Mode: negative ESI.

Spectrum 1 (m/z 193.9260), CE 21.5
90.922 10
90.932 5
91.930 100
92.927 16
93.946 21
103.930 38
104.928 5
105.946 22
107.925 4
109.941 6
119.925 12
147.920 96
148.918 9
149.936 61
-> Likely inorganic or metal-containing ion. (p = 0.80). RT 7.1 min.

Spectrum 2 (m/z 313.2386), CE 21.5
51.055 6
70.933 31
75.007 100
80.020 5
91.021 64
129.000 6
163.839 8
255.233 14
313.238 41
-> Ion formula C18H33O4-; adduct and structure open. A better scan would help confirm this. Some main peaks are unassigned, so the spectrum may be mixed. RT 7.1 min.

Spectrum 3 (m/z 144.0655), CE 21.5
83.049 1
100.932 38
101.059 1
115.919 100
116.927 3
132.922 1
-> Likely inorganic or metal-containing ion. (p = 0.80). RT 7.1 min.

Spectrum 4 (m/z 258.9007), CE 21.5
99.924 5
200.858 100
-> Likely inorganic or metal-containing ion. A better scan would help confirm this. (p = 0.78). RT 7.1 min.

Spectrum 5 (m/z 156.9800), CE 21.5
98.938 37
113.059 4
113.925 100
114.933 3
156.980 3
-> Likely inorganic or metal-containing ion. (p = 0.80). RT 7.1 min.

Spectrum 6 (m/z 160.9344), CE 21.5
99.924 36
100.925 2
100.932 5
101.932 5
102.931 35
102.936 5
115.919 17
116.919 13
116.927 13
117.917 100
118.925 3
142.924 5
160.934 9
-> Likely inorganic or metal-containing ion. (p = 0.80) The spectrum may be mixed. RT 7.1 min.

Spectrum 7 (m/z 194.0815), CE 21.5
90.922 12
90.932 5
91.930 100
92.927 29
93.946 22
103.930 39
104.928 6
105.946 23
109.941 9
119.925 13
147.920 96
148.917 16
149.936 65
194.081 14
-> Likely inorganic or metal-containing ion. (p = 0.80) The spectrum may be mixed. RT 7.1 min.

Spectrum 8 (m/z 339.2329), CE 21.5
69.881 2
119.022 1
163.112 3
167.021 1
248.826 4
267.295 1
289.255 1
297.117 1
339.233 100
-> Ion formula C23H31O2-; adduct and structure open. A better scan would help confirm this. RT 7.1 min.

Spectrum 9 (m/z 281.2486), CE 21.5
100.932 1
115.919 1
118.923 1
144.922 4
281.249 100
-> Tentative composition C18H33O2-. RT 7.1 min.

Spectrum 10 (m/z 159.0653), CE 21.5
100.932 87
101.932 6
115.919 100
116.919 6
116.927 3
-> Likely inorganic or metal-containing ion. (p = 0.80) The spectrum may be mixed. RT 7.1 min.

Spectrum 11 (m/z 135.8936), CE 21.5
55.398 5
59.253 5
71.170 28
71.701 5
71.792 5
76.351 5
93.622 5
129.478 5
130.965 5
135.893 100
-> Likely inorganic or metal-containing ion. A better scan would help confirm this. (p = 0.77). RT 7.1 min.

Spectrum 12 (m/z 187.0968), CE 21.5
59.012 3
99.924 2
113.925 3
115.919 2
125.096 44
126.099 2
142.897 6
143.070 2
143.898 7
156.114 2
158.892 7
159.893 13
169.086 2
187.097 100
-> Likely inorganic or metal-containing ion. A better scan would help confirm this. (p = 0.78). RT 7.1 min.

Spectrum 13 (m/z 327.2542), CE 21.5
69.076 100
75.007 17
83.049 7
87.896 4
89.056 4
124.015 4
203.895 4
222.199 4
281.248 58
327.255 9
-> Ion formula C19H35O4-; adduct and structure open. Some main peaks are unassigned, so the spectrum may be mixed. RT 7.1 min.

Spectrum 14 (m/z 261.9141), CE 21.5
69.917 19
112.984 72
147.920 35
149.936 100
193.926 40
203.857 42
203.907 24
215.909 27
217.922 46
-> Likely inorganic or metal-containing ion. (p = 0.80). RT 7.2 min.

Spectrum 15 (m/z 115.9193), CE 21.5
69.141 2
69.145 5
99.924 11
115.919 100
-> Likely inorganic or metal-containing ion. A better scan would help confirm this. (p = 0.78). RT 7.2 min.

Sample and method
Source: Solanum lycopersicum
MS platform: Thermo Q Exactive Plus Orbitrap
Extract: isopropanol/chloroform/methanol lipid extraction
Method: C30 reversed phase, negative mode
Strain: Moneymaker
Treatment: hypoxia (48 h waterlogging)
Material: roots
Sample: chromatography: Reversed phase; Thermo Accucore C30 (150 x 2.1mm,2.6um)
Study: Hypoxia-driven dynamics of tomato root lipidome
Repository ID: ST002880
